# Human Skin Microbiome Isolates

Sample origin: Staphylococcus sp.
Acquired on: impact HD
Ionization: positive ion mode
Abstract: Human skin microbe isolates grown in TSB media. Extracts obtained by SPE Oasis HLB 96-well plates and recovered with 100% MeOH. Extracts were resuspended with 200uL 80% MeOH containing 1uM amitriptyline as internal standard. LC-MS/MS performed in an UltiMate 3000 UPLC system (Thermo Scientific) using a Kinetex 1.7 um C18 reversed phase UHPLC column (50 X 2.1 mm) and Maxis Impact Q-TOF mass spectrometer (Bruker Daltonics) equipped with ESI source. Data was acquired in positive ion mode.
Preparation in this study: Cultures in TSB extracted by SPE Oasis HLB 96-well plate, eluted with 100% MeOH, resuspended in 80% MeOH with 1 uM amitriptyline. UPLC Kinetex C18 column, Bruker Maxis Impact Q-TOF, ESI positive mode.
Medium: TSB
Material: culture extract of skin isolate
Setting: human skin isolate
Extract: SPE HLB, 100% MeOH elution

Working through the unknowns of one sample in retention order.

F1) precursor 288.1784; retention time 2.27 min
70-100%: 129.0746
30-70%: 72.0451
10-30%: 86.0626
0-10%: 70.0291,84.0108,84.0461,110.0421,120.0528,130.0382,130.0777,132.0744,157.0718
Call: Reads as magnesium adduct ion (MgC13H28O5+). Confidence 0.64.

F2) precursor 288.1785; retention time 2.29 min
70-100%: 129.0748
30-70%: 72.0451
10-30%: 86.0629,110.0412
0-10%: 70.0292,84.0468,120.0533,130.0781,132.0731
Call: Reads as magnesium adduct ion (MgC13H28O5+). Confidence 0.64.

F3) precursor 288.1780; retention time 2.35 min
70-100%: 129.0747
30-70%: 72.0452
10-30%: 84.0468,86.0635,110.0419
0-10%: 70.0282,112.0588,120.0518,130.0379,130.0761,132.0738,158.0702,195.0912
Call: Reads as magnesium adduct ion (MgC13H28O5+). Confidence 0.64.

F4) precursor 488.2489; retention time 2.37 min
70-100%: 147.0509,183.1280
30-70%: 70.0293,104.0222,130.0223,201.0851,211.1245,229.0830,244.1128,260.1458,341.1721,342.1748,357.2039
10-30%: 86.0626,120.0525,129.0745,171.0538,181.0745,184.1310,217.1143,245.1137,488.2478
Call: Low-mass fragments fit 70.0293 C3H4NO+. No formula scored well. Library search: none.

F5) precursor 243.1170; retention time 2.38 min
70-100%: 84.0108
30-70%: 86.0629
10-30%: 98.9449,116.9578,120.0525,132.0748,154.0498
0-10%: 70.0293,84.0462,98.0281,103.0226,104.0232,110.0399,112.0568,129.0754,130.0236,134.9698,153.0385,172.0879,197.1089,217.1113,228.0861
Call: Low-mass fragments fit 70.0293 C3H4NO+. No formula scored well. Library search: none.

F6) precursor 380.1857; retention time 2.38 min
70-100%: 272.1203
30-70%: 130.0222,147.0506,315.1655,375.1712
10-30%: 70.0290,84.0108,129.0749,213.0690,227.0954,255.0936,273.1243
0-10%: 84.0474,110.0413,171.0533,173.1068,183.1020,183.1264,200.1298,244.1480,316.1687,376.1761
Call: Low-mass fragments fit 173.1068 C11H13N2+, 70.0290 C3H4NO+. No formula scored well. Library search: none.

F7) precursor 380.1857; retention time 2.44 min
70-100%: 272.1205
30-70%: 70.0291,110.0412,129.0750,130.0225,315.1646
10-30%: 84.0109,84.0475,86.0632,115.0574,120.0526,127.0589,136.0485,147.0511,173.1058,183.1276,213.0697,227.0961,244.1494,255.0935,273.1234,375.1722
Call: Low-mass fragments fit 70.0291 C3H4NO+. No formula scored well. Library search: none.

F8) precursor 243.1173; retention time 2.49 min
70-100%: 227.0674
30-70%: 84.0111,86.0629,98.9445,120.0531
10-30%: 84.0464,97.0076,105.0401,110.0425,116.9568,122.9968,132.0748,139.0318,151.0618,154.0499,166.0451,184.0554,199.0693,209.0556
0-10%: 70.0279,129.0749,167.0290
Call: No formula scored well. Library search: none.

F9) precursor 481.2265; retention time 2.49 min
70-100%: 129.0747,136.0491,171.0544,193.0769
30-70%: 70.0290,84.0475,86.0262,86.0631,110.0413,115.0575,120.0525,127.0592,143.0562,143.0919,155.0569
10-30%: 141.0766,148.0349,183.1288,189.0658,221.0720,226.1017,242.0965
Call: Low-mass fragments fit 141.0766 C5H9N4O+, 70.0290 C3H4NO+. No formula scored well. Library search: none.

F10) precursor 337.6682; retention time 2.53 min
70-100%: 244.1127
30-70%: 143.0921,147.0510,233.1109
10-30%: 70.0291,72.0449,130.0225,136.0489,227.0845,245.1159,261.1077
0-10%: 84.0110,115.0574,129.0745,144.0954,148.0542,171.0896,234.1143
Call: Low-mass fragments fit 72.0449 C3H6NO+, 70.0291 C3H4NO+. No formula scored well. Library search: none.

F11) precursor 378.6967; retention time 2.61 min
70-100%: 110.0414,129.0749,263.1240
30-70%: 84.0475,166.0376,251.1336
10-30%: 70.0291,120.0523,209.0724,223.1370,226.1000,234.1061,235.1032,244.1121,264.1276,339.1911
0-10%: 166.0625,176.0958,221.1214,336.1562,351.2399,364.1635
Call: Low-mass fragments fit 70.0291 C3H4NO+. No formula scored well. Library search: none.

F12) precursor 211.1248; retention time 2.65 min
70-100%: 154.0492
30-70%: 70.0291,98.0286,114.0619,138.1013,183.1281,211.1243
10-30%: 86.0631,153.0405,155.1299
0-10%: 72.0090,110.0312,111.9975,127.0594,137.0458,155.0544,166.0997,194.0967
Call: No formula scored well. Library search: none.

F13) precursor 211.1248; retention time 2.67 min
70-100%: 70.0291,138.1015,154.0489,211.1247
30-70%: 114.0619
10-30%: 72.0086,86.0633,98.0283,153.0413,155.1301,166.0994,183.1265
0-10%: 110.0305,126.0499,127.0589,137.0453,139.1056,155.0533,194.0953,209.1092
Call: No formula scored well. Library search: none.

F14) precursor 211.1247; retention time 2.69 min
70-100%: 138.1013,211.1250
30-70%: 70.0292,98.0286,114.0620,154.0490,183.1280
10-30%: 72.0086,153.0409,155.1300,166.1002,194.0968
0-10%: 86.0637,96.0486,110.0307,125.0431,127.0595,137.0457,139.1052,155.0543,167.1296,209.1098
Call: Mass differences fit NH3 to 194.0968. No formula scored well. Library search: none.

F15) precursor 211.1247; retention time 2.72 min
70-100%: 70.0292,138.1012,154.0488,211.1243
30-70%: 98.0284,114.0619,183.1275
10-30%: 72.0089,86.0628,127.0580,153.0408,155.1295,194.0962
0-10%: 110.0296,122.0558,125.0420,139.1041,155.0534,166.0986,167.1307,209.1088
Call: No formula scored well. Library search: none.

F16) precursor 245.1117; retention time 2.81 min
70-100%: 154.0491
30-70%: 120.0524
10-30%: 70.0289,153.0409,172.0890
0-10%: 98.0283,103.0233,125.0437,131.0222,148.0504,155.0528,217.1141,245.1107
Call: Mass differences fit C3H9NO2 to 154.0491. Low-mass fragments fit 70.0289 C3H4NO+. No formula scored well. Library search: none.

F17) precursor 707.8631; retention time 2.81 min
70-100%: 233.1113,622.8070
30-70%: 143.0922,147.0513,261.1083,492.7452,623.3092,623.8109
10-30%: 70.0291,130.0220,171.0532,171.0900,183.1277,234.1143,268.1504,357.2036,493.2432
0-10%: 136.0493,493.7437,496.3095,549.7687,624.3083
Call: Low-mass fragments fit 143.0922 C5H11N4O+, 70.0291 C3H4NO+. No formula scored well. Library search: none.

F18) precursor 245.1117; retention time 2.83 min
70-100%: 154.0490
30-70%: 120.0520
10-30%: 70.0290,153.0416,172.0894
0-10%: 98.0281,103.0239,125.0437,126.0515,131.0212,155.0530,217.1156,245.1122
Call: Mass differences fit C3H9NO2 to 154.0490. Low-mass fragments fit 70.0290 C3H4NO+. No formula scored well. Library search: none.

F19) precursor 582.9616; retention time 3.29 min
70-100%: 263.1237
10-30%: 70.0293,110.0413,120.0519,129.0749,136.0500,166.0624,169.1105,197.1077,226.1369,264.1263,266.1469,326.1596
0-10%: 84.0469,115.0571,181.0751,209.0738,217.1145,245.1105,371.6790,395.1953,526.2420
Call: Low-mass fragments fit 136.0500 C6H6N3O+, 70.0293 C3H4NO+. No formula scored well. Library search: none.

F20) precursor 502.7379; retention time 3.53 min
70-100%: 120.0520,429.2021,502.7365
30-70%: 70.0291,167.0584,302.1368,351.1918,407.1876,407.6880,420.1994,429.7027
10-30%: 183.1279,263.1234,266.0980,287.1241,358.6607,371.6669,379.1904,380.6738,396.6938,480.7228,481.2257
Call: Low-mass fragments fit 70.0291 C3H4NO+. No formula scored well. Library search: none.

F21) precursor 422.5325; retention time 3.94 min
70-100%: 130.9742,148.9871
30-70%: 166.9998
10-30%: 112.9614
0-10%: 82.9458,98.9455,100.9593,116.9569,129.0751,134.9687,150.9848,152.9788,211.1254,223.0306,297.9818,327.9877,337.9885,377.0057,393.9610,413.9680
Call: Likely inorganic or metal-containing ion. Confidence 0.80.

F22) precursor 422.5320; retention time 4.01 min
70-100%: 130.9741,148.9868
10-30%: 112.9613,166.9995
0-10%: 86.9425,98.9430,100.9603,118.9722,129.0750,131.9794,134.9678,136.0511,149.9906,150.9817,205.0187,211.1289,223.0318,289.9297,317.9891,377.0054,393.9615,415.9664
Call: Likely inorganic or metal-containing ion. Confidence 0.80.
